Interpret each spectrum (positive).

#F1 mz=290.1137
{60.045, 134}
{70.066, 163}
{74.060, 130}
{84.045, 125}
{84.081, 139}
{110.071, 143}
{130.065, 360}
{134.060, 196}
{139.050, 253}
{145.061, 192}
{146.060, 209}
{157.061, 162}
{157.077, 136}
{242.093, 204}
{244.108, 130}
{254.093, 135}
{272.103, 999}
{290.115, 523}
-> Tentatively O=C1NC(CO)C(=O)N2C1CC1(O)c3ccccc3NC21 or a related isomer (C14H15N3O4, [M+H]+). Class: Indoles and derivatives. Confidence 0.50. Retention 0.9 min.
Annotated peaks: 290.115: C14H16N3O4+ (precursor); 272.103: C14H14N3O3+ (loss of H2O); 254.093: C14H12N3O2+ (loss of 2 H2O); 244.108: C13H14N3O2+ (loss of CH2O2); 242.093: C13H12N3O2+ (loss of CH4O2); 157.077: C10H9N2+; 157.061: C6H9N2O3+; 146.060: C9H8NO+; 145.061: C5H9N2O3+; 139.050: C6H7N2O2+; 134.060: C8H8NO+; 130.065: C9H8N+; 110.071: C5H8N3+; 84.081: C5H10N+; 84.045: C4H6NO+; 74.060: C3H8NO+; 70.066: C4H8N+; 60.045: C2H6NO+
Chance of each structure for C14H15N3O4 [M+H]+: O=C1NC(CO)C(=O)N2C1CC1(O)c3ccccc3NC21 38%; something else 62%

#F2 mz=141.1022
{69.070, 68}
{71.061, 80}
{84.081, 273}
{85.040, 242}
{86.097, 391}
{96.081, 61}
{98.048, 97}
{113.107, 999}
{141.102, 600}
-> Likely formula C7H12N2O ([M+H]+, ion C7H13N2O+). Confidence 0.84. Retention 1.2 min.
Annotated peaks: 141.102: C7H13N2O+ (precursor); 113.107: C6H13N2+ (loss of CO); 96.081: C6H10N+ (loss of CH3NO); 86.097: C5H12N+ (loss of C2HNO); 85.040: C3H5N2O+ (loss of C4H8); 84.081: C5H10N+ (loss of C2H3NO); 71.061: C3H7N2+ (loss of C4H6O); 69.070: C5H9+ (loss of C2H4N2O)

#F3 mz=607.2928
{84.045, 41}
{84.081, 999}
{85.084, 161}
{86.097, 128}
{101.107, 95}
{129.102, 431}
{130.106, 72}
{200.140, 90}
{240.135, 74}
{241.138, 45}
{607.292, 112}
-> Fragments with one fitting formula: 129.102 C6H13N2O+, 101.107 C5H13N2+, 86.097 C5H12N+, 84.081 C5H10N+. Possible markers: 84.081 (lysine or pipecolate immonium). Formula candidates: C24H43N6O12+ (score 0.09, explains 85%). Retention 1.5 min.

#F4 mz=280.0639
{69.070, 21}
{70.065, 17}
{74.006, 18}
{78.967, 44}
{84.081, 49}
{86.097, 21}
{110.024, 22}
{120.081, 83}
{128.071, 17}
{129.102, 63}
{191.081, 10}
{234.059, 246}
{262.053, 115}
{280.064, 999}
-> Ion formula probably C13H14NO4S+. Confidence 0.76. Retention 1.5 min.
Annotated peaks: 280.064: C13H14NO4S+ (precursor); 262.053: C13H12NO3S+ (loss of H2O); 234.059: C12H12NO2S+ (loss of CH2O2); 128.071: C6H10NO2+; 120.081: C8H10N+; 110.024: C5H4NO2+; 84.081: C5H10N+; 74.006: C2H4NS+; 70.065: C4H8N+; 69.070: C5H9+

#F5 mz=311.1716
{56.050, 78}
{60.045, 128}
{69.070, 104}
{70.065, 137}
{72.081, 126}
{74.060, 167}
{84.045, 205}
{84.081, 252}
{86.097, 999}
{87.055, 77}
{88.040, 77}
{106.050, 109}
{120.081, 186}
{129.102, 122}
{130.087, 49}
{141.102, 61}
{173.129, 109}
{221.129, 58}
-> Ion formula probably C14H23N4O4+. Class: Carboxylic acids and derivatives. Confidence 0.55. Retention 1.5 min.
Annotated peaks: 221.129: C12H17N2O2+ (loss of C2H6N2O2); 173.129: C8H17N2O2+; 141.102: C7H13N2O+; 130.087: C6H12NO2+; 129.102: C6H13N2O+; 120.081: C8H10N+; 106.050: C3H8NO3+; 88.040: C3H6NO2+; 87.055: C3H7N2O+; 86.097: C5H12N+; 84.081: C5H10N+; 84.045: C4H6NO+; 74.060: C3H8NO+; 72.081: C4H10N+; 70.065: C4H8N+; 69.070: C5H9+; 60.045: C2H6NO+; 56.050: C3H6N+

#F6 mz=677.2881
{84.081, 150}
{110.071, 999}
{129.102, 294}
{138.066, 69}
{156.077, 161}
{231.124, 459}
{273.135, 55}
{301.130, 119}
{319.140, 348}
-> Fragments with one fitting formula: 156.077 C6H10N3O2+, 138.066 C6H8N3O+, 129.102 C6H13N2O+, 110.071 C5H8N3+, 84.081 C5H10N+. Possible markers: 110.071 (histidine immonium). Formula candidates: C28H45N4O15+ (score 0.12, explains 100%). Retention 1.9 min.

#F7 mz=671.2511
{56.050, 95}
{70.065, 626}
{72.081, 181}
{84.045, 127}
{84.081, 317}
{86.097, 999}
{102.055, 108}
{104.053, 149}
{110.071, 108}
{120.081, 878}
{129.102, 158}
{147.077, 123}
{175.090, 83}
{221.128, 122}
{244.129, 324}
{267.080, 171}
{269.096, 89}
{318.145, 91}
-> Fragments with one fitting formula: 147.077 C5H11N2O3+, 129.102 C6H13N2O+, 120.081 C8H10N+, 110.071 C5H8N3+, 102.055 C4H8NO2+, 86.097 C5H12N+, 84.081 C5H10N+, 84.045 C4H6NO+, 72.081 C4H10N+, 70.065 C4H8N+, 56.050 C3H6N+. Possible markers: 120.081 (phenylalanine immonium), 86.097 (leucine or isoleucine immonium), 84.081 (lysine or pipecolate immonium). Retention 2.7 min.

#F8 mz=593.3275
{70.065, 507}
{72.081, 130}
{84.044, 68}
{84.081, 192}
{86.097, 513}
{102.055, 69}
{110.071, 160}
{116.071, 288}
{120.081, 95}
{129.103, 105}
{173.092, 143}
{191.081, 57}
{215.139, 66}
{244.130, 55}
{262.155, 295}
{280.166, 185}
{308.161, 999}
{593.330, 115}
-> Fragments with one fitting formula: 173.092 C7H13N2O3+, 129.103 C6H13N2O+, 120.081 C8H10N+, 116.071 C5H10NO2+, 110.071 C5H8N3+, 102.055 C4H8NO2+, 86.097 C5H12N+, 84.081 C5H10N+, 84.044 C4H6NO+, 72.081 C4H10N+, 70.065 C4H8N+. Possible markers: 110.071 (histidine immonium), 86.097 (leucine or isoleucine immonium), 84.081 (lysine or pipecolate immonium). Formula candidates: C26H46N6NaO8+ (score 0.26, explains 100%). Retention 2.8 min.

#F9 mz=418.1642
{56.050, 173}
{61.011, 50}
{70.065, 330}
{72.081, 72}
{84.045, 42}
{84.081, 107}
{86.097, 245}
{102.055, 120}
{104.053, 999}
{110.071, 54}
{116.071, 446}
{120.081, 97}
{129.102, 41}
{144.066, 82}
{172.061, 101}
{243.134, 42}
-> Likely formula C17H27N3O7S ([M+H]+, ion C17H28N3O7S+). Class: Carboxylic acids and derivatives. Confidence 0.77. Retention 2.8 min.
Annotated peaks: 243.134: C11H19N2O4+; 172.061: C7H10NO4+; 144.066: C6H10NO3+; 129.102: C6H13N2O+; 120.081: C8H10N+; 116.071: C5H10NO2+; 110.071: C5H8N3+; 104.053: C4H10NS+; 102.055: C4H8NO2+; 86.097: C5H12N+; 84.081: C5H10N+; 84.045: C4H6NO+; 72.081: C4H10N+; 70.065: C4H8N+; 61.011: C2H5S+; 56.050: C3H6N+

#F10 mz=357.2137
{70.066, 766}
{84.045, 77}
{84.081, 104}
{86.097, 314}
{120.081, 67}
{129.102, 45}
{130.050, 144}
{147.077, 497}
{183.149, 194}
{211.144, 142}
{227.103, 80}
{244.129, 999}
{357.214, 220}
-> Tentatively Ile-Pro-Gln, CCC(C)C(N)C(=O)N1CCCC1C(=O)NC(CCC(N)=O)C(=O)O or a related isomer (C16H28N4O5, [M+H]+). Confidence 0.52. Retention 3.0 min.
Annotated peaks: 357.214: C16H29N4O5+ (precursor); 244.129: C10H18N3O4+; 227.103: C10H15N2O4+; 211.144: C11H19N2O2+; 183.149: C10H19N2O+; 147.077: C5H11N2O3+; 130.050: C5H8NO3+; 129.102: C6H13N2O+; 120.081: C8H10N+; 86.097: C5H12N+; 84.081: C5H10N+; 84.045: C4H6NO+; 70.066: C4H8N+
Chance of each structure for C16H28N4O5 [M+H]+: Leu-Pro-Gln, CC(C)CC(N)C(=O)N1CCCC1C(=O)NC(CCC(N)=O)C(=O)O 24%; Ile-Pro-Gln, CCC(C)C(N)C(=O)N1CCCC1C(=O)NC(CCC(N)=O)C(=O)O 15%; something else 61%

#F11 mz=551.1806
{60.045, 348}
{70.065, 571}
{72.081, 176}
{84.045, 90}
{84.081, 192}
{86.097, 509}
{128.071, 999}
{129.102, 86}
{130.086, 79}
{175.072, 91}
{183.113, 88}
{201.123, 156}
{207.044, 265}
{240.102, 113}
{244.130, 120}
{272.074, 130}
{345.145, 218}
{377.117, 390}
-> Fragments with one fitting formula: 130.086 C6H12NO2+, 129.102 C6H13N2O+, 128.071 C6H10NO2+, 86.097 C5H12N+, 84.081 C5H10N+, 84.045 C4H6NO+, 72.081 C4H10N+, 70.065 C4H8N+, 60.045 C2H6NO+. Possible markers: 86.097 (leucine or isoleucine immonium), 84.081 (lysine or pipecolate immonium), 70.065 (proline immonium). Formula candidates: C24H31N4O9S+ (score 0.10, explains 97%). Retention 3.0 min.

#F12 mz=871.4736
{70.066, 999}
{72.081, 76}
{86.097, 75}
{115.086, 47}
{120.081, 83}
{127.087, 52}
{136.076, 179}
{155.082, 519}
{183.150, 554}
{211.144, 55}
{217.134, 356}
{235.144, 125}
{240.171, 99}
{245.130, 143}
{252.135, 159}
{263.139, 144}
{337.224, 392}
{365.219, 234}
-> Ion formula probably C46H63N8O9+. Another ion of the same compound would help confirm this. Confidence 0.54. Retention 3.7 min.
Annotated peaks: 337.224: C17H29N4O3+; 263.139: C14H19N2O3+; 252.135: C12H18N3O3+; 245.130: C14H17N2O2+; 240.171: C12H22N3O2+; 235.144: C13H19N2O2+; 217.134: C13H17N2O+; 211.144: C11H19N2O2+; 183.150: C10H19N2O+; 155.082: C7H11N2O2+; 136.076: C8H10NO+; 127.087: C6H11N2O+; 120.081: C8H10N+; 115.086: C5H11N2O+; 86.097: C5H12N+; 72.081: C4H10N+; 70.066: C4H8N+

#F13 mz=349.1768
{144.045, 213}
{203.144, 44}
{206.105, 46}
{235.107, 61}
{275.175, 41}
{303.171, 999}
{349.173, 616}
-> Losses from the precursor: CH2O2 to 303.171. Formula candidates: C18H25N2O5+ (score 0.64, explains 85%). The first would be C18H24N2O5 as [M+H]+. Under C18H25N2O5+: peaks explained: 303.171 C17H23N2O3+, 275.175 C16H23N2O2+, 235.107 C12H15N2O3+, 203.144 C14H19O+, 144.045 C9H6NO+. Retention 3.8 min.

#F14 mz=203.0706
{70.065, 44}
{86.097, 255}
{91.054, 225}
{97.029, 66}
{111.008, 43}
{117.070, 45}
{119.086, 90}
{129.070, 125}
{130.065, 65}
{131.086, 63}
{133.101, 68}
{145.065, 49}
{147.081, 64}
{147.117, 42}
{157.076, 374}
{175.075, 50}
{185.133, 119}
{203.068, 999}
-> Losses from the precursor: CO to 175.075, C2H2O3 to 129.070, C3H2O3 to 117.070. Fragments with one fitting formula: 157.076 C10H9N2+, 131.086 C10H11+, 130.065 C9H8N+, 129.070 C10H9+, 117.070 C9H9+, 111.008 C5H3O3+, 97.029 C5H5O2+, 91.054 C7H7+, 86.097 C5H12N+, 70.065 C4H8N+. Possible markers: 130.065 (indole methylene), 91.054 (benzyl or tropylium), 86.097 (leucine or isoleucine immonium). Retention 3.9 min.

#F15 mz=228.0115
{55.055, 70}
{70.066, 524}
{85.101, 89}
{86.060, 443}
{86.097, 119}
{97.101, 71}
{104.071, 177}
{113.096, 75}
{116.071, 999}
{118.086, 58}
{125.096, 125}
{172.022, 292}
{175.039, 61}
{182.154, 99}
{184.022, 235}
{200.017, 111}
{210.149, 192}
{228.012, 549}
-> Losses from the precursor: CO to 200.017, CO2 to 184.022. Retention 4.2 min.

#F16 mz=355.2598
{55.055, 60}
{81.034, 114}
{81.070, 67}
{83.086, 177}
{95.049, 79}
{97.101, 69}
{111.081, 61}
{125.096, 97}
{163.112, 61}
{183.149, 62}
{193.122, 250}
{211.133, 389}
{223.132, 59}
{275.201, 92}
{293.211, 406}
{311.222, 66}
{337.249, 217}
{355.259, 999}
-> Ion formula probably C19H35N2O4+. This spectrum alone may not be enough to confirm it. Confidence 0.57. Retention 4.3 min.
Annotated peaks: 355.259: C19H35N2O4+ (precursor); 337.249: C19H33N2O3+ (loss of H2O); 311.222: C18H31O4+ (loss of CH4N2); 293.211: C18H29O3+ (loss of CH6N2O); 275.201: C18H27O2+ (loss of CH8N2O2); 211.133: C12H19O3+; 193.122: C12H17O2+; 183.149: C10H19N2O+; 163.112: C11H15O+; 125.096: C8H13O+; 111.081: C7H11O+; 97.101: C7H13+; 95.049: C6H7O+; 83.086: C6H11+; 81.070: C6H9+; 81.034: C5H5O+; 55.055: C4H7+

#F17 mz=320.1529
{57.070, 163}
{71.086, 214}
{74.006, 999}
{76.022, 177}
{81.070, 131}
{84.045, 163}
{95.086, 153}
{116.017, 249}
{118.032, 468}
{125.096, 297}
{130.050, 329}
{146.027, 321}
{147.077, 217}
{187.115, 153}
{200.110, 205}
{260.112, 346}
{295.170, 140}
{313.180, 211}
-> Likely formula C14H25NO5S ([M+H]+, ion C14H26NO5S+). Confidence 0.78. Retention 4.5 min.
Annotated peaks: 200.110: C10H18NOS+; 187.115: C10H19OS+; 146.027: C5H8NO2S+; 130.050: C5H8NO3+; 125.096: C8H13O+; 118.032: C4H8NOS+; 116.017: C4H6NOS+; 95.086: C7H11+; 84.045: C4H6NO+; 81.070: C6H9+; 76.022: C2H6NS+; 74.006: C2H4NS+; 71.086: C5H11+; 57.070: C4H9+
Chance of each structure for C14H25NO5S [M+H]+: CCCCCC(O)C(CC=O)SCC(NC(C)=O)C(=O)O 22%; CCCCCC1OC(O)CC1SCC(NC(C)=O)C(=O)O 20%; something else 58%

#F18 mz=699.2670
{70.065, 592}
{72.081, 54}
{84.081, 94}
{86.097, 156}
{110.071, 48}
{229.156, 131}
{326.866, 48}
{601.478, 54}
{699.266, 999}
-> Fragments with one fitting formula: 110.071 C5H8N3+, 86.097 C5H12N+, 84.081 C5H10N+, 72.081 C4H10N+, 70.065 C4H8N+. Possible markers: 86.097 (leucine or isoleucine immonium), 84.081 (lysine or pipecolate immonium), 70.065 (proline immonium). Retention 4.6 min.

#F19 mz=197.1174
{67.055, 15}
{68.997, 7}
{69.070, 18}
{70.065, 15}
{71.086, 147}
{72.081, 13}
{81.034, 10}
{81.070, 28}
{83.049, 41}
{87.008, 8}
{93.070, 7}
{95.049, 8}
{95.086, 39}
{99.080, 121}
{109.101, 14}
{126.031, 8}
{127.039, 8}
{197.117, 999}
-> Fragments with one fitting formula: 127.039 C6H7O3+, 109.101 C8H13+, 99.080 C6H11O+, 95.086 C7H11+, 95.049 C6H7O+, 87.008 C3H3O3+, 83.049 C5H7O+, 81.070 C6H9+, 81.034 C5H5O+, 72.081 C4H10N+, 71.086 C5H11+, 69.070 C5H9+, 67.055 C5H7+. Retention 4.7 min.

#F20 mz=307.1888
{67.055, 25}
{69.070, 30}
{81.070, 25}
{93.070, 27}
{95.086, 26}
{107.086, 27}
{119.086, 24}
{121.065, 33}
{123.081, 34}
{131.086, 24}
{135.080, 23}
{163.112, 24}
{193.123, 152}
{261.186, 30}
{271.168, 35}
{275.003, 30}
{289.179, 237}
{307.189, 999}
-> Losses from the precursor: H2O to 289.179, 2 H2O to 271.168. Fragments with one fitting formula: 163.112 C11H15O+, 135.080 C9H11O+, 131.086 C10H11+, 123.081 C8H11O+, 121.065 C8H9O+, 119.086 C9H11+, 107.086 C8H11+, 95.086 C7H11+, 93.070 C7H9+, 81.070 C6H9+, 69.070 C5H9+, 67.055 C5H7+. Retention 4.7 min.

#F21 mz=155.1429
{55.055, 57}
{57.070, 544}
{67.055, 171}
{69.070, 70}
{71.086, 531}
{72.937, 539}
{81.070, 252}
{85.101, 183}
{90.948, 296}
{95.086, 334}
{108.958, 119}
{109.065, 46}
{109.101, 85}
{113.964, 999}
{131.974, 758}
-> Ion formula C10H19O+; adduct and structure open. Some main peaks are unassigned, so the spectrum may be mixed. Retention 4.9 min.

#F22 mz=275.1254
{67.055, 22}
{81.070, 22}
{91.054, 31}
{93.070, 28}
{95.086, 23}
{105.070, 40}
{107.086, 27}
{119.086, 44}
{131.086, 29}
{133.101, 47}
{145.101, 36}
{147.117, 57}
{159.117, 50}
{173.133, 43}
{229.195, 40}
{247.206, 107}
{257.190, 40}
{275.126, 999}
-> Ion formula probably C14H20NaO4+. Confidence 0.69. Retention 4.9 min.
Annotated peaks: 275.126: C14H20NaO4+ (precursor); 173.133: C13H17+; 159.117: C12H15+; 147.117: C11H15+; 145.101: C11H13+; 133.101: C10H13+; 131.086: C10H11+; 119.086: C9H11+; 107.086: C8H11+; 105.070: C8H9+; 95.086: C7H11+; 93.070: C7H9+; 91.054: C7H7+; 81.070: C6H9+; 67.055: C5H7+

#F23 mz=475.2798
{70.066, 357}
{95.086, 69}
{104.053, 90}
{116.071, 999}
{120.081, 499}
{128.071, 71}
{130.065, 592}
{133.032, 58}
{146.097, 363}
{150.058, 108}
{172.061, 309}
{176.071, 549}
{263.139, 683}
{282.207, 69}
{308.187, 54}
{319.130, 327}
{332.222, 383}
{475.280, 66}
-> Ion formula probably C26H39N2O6+. Confidence 0.53. Retention 5.2 min.
Annotated peaks: 475.280: C26H39N2O6+ (precursor); 332.222: C20H30NO3+; 319.130: C16H19N2O5+; 308.187: C17H26NO4+; 282.207: C16H28NO3+; 263.139: C14H19N2O3+; 176.071: C10H10NO2+; 172.061: C7H10NO4+; 146.097: C10H12N+; 130.065: C9H8N+; 128.071: C6H10NO2+; 120.081: C8H10N+; 116.071: C5H10NO2+; 95.086: C7H11+; 70.066: C4H8N+

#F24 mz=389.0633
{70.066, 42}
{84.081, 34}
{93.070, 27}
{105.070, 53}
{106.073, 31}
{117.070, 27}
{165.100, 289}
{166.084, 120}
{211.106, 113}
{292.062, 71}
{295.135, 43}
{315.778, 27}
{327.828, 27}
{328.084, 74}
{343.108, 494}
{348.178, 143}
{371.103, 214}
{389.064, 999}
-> Fragments with one fitting formula: 117.070 C9H9+, 105.070 C8H9+, 93.070 C7H9+, 84.081 C5H10N+, 70.066 C4H8N+. Retention 5.2 min.

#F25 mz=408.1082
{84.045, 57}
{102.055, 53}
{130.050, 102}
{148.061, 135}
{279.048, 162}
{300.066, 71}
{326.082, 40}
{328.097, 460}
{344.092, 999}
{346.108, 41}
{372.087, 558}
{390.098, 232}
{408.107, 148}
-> Likely formula C22H17NO7 ([M+H]+, ion C22H18NO7+). Confidence 0.79. Retention 5.4 min.
Annotated peaks: 408.107: C22H18NO7+ (precursor); 390.098: C22H16NO6+ (loss of H2O); 372.087: C22H14NO5+ (loss of 2 H2O); 346.108: C21H16NO4+ (loss of CH2O3); 344.092: C21H14NO4+ (loss of CH2O2 + H2O); 328.097: C21H14NO3+ (loss of CH4O4); 326.082: C21H12NO3+ (loss of CH6O4); 300.066: C19H10NO3+; 130.050: C5H8NO3+; 102.055: C4H8NO2+; 84.045: C4H6NO+

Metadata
Species named by the depositors: Bacteria
Instrument: Q Exactive
Sample metadata: strain: JB182; treatment: iron added
Title: Cheese culture extracts 20190516
